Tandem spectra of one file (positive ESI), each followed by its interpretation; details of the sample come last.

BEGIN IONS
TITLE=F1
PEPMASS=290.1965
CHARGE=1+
237.112 999
191.107 845 C12H15O2+ loss of C2H13NO3
255.123 807
151.075 789 C9H11O2+
227.128 671 C12H19O4+ loss of C2H9NO
255.087 585
129.055 571 C6H9O3+
121.101 542
139.075 514 C8H11O2+
181.086 506
209.118 495 C12H17O3+ loss of C2H11NO2
169.086 473
109.065 470 C7H9O+
191.070 467
107.086 445 C8H11+
209.081 433
167.107 426
197.081 418
193.122 410 C12H17O2+ loss of C2H11NO3
237.076 405
99.044 391 C5H7O2+
123.080 385
END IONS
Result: Composition C14H28NO5+; not identified further. A better scan would help confirm this. Confidence 0.97. Observed at 2.9 min.

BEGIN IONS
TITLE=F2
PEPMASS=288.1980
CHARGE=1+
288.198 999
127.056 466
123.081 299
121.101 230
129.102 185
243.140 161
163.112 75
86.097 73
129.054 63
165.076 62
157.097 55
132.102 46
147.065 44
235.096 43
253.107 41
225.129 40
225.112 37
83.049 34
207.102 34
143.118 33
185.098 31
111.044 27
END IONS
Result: Precursor loses C2H7N to 243.140. Small ions: 132.102 C6H14NO2+, 86.097 C5H12N+, 83.049 C5H7O+. Often a marker: 86.097 (leucine or isoleucine immonium); isomers are possible. No confident formula. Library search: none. Observed at 3.1 min.

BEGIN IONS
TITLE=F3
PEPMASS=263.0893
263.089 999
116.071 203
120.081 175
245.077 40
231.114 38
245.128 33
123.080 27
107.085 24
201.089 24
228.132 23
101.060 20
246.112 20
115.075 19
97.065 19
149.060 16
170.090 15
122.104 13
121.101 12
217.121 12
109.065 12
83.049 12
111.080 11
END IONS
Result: Small ions: 120.081 C8H10N+, 116.071 C5H10NO2+, 115.075 C6H11O2+, 111.080 C7H11O+, 109.065 C7H9O+, 101.060 C5H9O2+, 97.065 C6H9O+, 83.049 C5H7O+. Often a marker: 120.081 (phenylalanine immonium); isomers are possible. No confident formula. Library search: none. Observed at 3.1 min.

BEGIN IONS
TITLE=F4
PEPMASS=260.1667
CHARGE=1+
127.056 999
123.081 856
121.101 428
243.140 305
163.112 171 C11H15O+ loss of C5H7NO
225.130 93
185.098 83
260.166 69 precursor
105.035 52
167.087 46
145.102 42 C11H13+
181.122 28
124.084 22
126.060 21
END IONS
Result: Tentative composition C16H22NO2+. Confidence 0.65. Observed at 3.0 min.

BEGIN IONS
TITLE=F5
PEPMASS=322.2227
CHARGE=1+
115.076 999 C6H11O2+
195.138 603 C12H19O2+
127.076 535 C7H11O2+
97.065 326 C6H9O+
169.086 321 C9H13O3+
139.112 219 C9H15O+
223.133 170 C13H19O3+ loss of C2H13NO3
167.107 166 C10H15O2+
111.045 146 C6H7O2+
109.065 145 C7H9O+
185.117 141
259.155 134
241.144 133 C13H21O4+ loss of C2H11NO2
95.086 121 C7H11+
101.060 116 C5H9O2+
205.123 98 C13H17O2+
177.127 94 C12H17O+
121.101 93
113.060 86 C6H9O2+
155.071 77 C8H11O3+
277.165 76 C13H25O6+ loss of C2H7N
149.096 72 C10H13O+
END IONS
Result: Tentative composition C15H32NO6+. Confidence 0.57. Observed at 3.2 min.

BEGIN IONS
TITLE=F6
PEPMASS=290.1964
255.124 999
139.075 906 C8H11O2+
227.128 904 C12H19O4+ loss of C2H9NO
255.086 851
191.070 827
163.076 809
181.086 781
237.076 778
191.106 759 C12H15O2+ loss of C2H13NO3
209.081 752
237.113 752
209.118 711 C12H17O3+ loss of C2H11NO2
149.096 710 C10H13O+
123.080 697
169.086 665
107.086 619 C8H11+
151.076 603 C9H11O2+
219.102 602
97.065 598 C6H9O+
167.107 595
135.081 573 C9H11O+
121.101 571
END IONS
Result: Composition C14H28NO5+; not identified further. A better scan would help confirm this. Confidence 0.97. Observed at 2.8 min.

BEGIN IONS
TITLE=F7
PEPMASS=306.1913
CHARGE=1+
97.065 999 C6H9O+
113.060 786 C6H9O2+
115.076 753 C6H11O2+
123.081 705
149.096 617 C10H13O+
225.113 614 C12H17O4+ loss of C2H11NO2
153.092 566 C9H13O2+
111.080 520 C7H11O+
207.138 514 C13H19O2+ loss of CH9NO4
253.144 499 C14H21O4+ loss of 2 H2O + NH3
107.086 496 C8H11+
271.081 494
207.102 479 C12H15O3+ loss of C2H13NO3
225.149 475 C13H21O3+ loss of CH7NO3
188.071 458
165.091 455 C10H13O2+
167.070 449 C9H11O3+
95.049 437 C6H7O+
253.108 428
211.134 396 C12H19O3+ loss of C2H9NO3
125.060 392 C7H9O2+
131.070 387 C6H11O3+
END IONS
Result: Tentative composition C14H28NO6+. Confidence 0.57. Observed at 2.8 min.

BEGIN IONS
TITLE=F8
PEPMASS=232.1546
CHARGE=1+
142.123 999 C8H16NO+ loss of C3H6O3
214.072 737
232.153 668 precursor
132.066 573 C5H10NO3+
197.081 460
186.077 434
169.086 360 C9H13O3+ loss of C2H9NO
151.075 330 C9H11O2+ loss of C2H11NO2
179.070 271
215.092 243
155.070 231 C8H11O3+ loss of C3H11NO
179.106 211 C11H15O2+ loss of 2 H2O + NH3
109.065 199 C7H9O+
99.044 192 C5H7O2+
81.070 183 C6H9+
123.081 182
197.117 180 C11H17O3+ loss of H2O + NH3
137.060 157 C8H9O2+ loss of C3H13NO2
214.052 131
123.117 128 C9H15+
111.044 128 C6H7O2+
95.049 112 C6H7O+
END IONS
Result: Tentative composition C11H22NO4+. Confidence 0.74. Observed at 2.9 min.

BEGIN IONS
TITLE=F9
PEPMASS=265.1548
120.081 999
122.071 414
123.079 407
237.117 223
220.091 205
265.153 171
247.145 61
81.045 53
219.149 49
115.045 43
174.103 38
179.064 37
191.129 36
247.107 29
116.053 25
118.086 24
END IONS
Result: Ion C14H21N2O3+, likely [M+H]+ of C14H20N2O3; structure open. Observed at 2.8 min.

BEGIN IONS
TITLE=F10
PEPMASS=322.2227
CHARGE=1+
115.076 999 C6H11O2+
97.065 524 C6H9O+
113.060 490 C6H9O2+
195.139 290 C12H19O2+
241.144 255 C13H21O4+ loss of C2H11NO2
120.081 230 C8H10N+
167.106 229 C10H15O2+
111.044 209 C6H7O2+
223.134 201 C13H19O3+ loss of C2H13NO3
246.093 190
149.096 188 C10H13O+
305.113 184
214.070 172
122.071 172
185.081 171
127.075 170 C7H11O2+
125.060 169 C7H9O2+
290.085 166
269.101 151
137.060 147 C8H9O2+
290.118 143
95.086 132 C7H11+
END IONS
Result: Tentative composition C15H32NO6+. Confidence 0.57. Observed at 2.7 min.

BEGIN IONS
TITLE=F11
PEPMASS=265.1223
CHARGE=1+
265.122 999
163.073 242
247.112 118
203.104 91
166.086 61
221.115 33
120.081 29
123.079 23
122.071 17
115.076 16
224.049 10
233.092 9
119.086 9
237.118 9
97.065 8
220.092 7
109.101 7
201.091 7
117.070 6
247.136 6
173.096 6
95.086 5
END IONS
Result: Precursor loses H2O to 247.112. Small ions: 122.071 C6H8N3+, 120.081 C8H10N+, 115.076 C6H11O2+. No confident formula. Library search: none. Observed at 3.0 min.

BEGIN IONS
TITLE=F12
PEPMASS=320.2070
239.129 999 C13H19O4+ loss of C2H11NO2
199.097 989
97.065 953 C6H9O+
173.092 871
123.081 854
125.060 785 C7H9O2+
143.070 760 C7H11O3+
267.122 757
239.091 750
109.065 731 C7H9O+
115.076 730 C6H11O2+
221.117 711 C13H17O3+ loss of C2H13NO3
113.060 697 C6H9O2+
181.086 697
101.060 695 C5H9O2+
141.055 673 C7H9O3+
285.096 662
95.086 661 C7H11+
139.076 657 C8H11O2+
249.113 648
267.087 634
161.096 622 C11H13O+
END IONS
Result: Tentative composition C15H30NO6+. This spectrum alone may not be enough to confirm it. Confidence 0.61. Observed at 2.9 min.

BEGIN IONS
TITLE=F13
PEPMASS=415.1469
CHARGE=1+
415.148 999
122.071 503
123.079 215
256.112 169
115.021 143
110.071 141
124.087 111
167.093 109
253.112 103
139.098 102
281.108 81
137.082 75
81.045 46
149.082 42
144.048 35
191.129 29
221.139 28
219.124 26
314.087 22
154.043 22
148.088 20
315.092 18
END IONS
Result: Ranked ion formulas (unconfirmed): C18H20FN8OS+ 0.75; C17H27N4O4S2+ 0.25. The first would be C18H19FN8OS as [M+H]+. Under C18H20FN8OS+: assigned ions: 314.087 C15H13FN5S+, 253.112 C11H17N4OS+, 219.124 C11H15N4O+, 191.129 C10H15N4+, 167.093 C7H11N4O+, 154.043 C6H8N3S+, 149.082 C7H9N4+, 144.048 C6H10NOS+, 139.098 C6H11N4+, 137.082 C6H9N4+, 124.087 C6H10N3+, 122.071 C6H8N3+, 115.021 C5H7OS+, 110.071 C5H8N3+, 81.045 C4H5N2+. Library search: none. Observed at 2.8 min.

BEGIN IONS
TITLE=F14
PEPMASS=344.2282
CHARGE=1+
89.060 999 C4H9O2+
133.086 720
327.202 363 C14H31O8+ loss of NH3
177.112 182 C8H17O4+
163.043 139
87.044 119 C4H7O2+
145.032 66
309.097 52
283.174 50
175.097 46 C8H15O4+
97.029 42 C5H5O2+
185.092 41
309.136 40
75.027 32
221.138 32
86.096 31
231.171 31
239.149 28
291.123 28
281.102 27
263.091 27
291.087 27
END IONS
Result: Likely heptaethylene glycol, OCCOCCOCCOCCOCCOCCOCCO or a close isomer (C14H30O8, [M+NH4]+). Confidence 0.88. Observed at 2.7 min.

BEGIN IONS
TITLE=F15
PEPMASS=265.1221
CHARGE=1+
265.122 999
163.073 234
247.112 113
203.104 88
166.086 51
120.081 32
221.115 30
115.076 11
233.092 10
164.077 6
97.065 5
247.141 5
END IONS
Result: Precursor loses H2O to 247.112. Small ions: 120.081 C8H10N+. No confident formula. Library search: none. Observed at 3.1 min.

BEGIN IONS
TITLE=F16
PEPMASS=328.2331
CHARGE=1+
283.175 999 C12H27O7+ loss of C2H7N
89.060 783 C4H9O2+
133.086 644
103.039 567 C4H7O3+
116.071 289
177.112 257 C8H17O4+
86.097 213
185.165 174
265.129 127
311.118 82
87.044 80 C4H7O2+
103.075 71 C5H11O2+
163.096 62 C7H15O4+
310.129 54
283.127 50
293.104 50
213.161 48
239.149 46 C10H23O6+ loss of C4H11NO
293.139 44
180.088 42
195.123 38
292.117 34
END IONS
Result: Tentative composition C14H34NO7+. Likely class: Organooxygen compounds. Confidence 0.89. Observed at 2.7 min.

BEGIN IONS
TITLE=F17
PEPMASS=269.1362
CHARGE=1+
269.136 999 precursor
211.094 194 C9H16NaO4+ loss of C3H6O
251.091 71
163.076 71 C10H11O2+
205.086 59
251.126 49 C12H20NaO4+ loss of H2O
233.080 45
149.096 45 C10H13O+
121.101 42
115.076 42 C6H11O2+
145.101 41 C11H13+
173.096 40 C12H13O+ loss of H9NaO4
135.081 40 C9H11O+
123.081 39
177.091 39 C11H13O2+ loss of CH9NaO3
109.065 39 C7H9O+
137.096 39
191.107 37 C12H15O2+ loss of H7NaO3
95.049 36 C6H7O+
223.096 36
205.123 34
181.086 33 C10H13O3+ loss of C2H9NaO2
END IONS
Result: Tentative composition C12H22NaO5+. This ion alone may not settle the call. Confidence 0.73. Observed at 3.0 min.

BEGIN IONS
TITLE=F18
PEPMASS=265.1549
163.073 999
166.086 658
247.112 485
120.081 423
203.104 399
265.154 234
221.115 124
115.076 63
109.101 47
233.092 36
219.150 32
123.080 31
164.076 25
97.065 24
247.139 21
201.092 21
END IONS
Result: Composition C14H21N2O3+; not identified further. A better scan would help confirm this. Observed at 3.1 min.

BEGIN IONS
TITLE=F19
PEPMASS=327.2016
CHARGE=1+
89.060 999 C4H9O2+
133.086 551
98.984 85
177.113 84 C8H17O4+
310.132 56
309.140 49
217.086 44
269.137 38
291.125 31
161.096 28
283.176 28
291.087 28
245.117 27
87.044 26
135.081 24
239.149 23
189.092 23
263.090 22
175.111 21
121.100 21
END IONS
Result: Tentatively heptaethylene glycol, OCCOCCOCCOCCOCCOCCOCCO or a related isomer (C14H30O8, [M+H]+). Confidence 0.69. Observed at 3.1 min.
Ranked candidates for C14H30O8 [M+H]+: heptaethylene glycol, OCCOCCOCCOCCOCCOCCOCCO, p=0.14; not listed, p=0.86

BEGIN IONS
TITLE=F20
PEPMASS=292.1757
153.091 999 C9H13O2+
211.133 941 C12H19O3+ loss of CH7NO3
239.128 833 C13H19O4+ loss of 2 H2O + NH3
113.060 776 C6H9O2+
193.122 710 C12H17O2+ loss of CH9NO4
171.102 644 C9H15O3+
97.065 532 C6H9O+
188.071 521
111.081 476 C7H11O+
151.112 438 C10H15O+
101.060 431 C5H9O2+
131.070 392 C6H11O3+
115.075 343 C6H11O2+
175.112 323 C12H15O+
229.144 280 C12H21O4+ loss of CH5NO2
93.070 279 C7H9+
109.065 274 C7H9O+
221.117 272 C13H17O3+ loss of H9NO3
246.076 255
123.081 247
107.086 244 C8H11+
239.093 237
END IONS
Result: Ion C13H26NO6+, likely [M+NH4]+ of C13H22O6; structure open. Confidence 0.84. Observed at 2.9 min.

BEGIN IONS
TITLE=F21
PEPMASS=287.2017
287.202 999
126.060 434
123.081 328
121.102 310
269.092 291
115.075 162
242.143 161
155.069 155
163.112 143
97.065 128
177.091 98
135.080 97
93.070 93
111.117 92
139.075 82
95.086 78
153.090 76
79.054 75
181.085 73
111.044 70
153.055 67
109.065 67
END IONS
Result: Precursor loses C2H7N to 242.143. Small ions: 163.112 C11H15O+, 135.080 C9H11O+, 115.075 C6H11O2+, 111.117 C8H15+, 111.044 C6H7O2+, 109.065 C7H9O+, 97.065 C6H9O+, 95.086 C7H11+, 93.070 C7H9+, 79.054 C6H7+. No confident formula. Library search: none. Observed at 3.1 min.

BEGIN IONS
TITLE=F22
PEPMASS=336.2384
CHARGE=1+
115.075 999 C6H11O2+
97.065 433 C6H9O+
123.081 204
97.101 181 C7H13+
101.060 136 C5H9O2+
120.081 130
86.097 119
155.107 105 C9H15O2+
95.086 85 C7H11+
137.096 79
141.091 75 C8H13O2+
125.060 70 C7H9O2+
233.165 68
121.101 67
318.144 63
291.133 56
111.081 53 C7H11O+
99.044 53 C5H7O2+
139.076 49 C8H11O2+
109.065 46 C7H9O+
135.117 45 C10H15+
237.149 44 C14H21O3+ loss of C2H13NO3
END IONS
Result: Ion C16H34NO6+, likely [M+NH4]+ of C16H30O6; structure open. Confidence 0.74. Observed at 3.0 min.

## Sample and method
Sample origin: Pseudo-nitzschia cuspidata
Acquired on: Q Exactive
Method: Q Exactive
Treatment: jasmonic acid
Title: 220420 PcuspJA EnvMetabOrbi
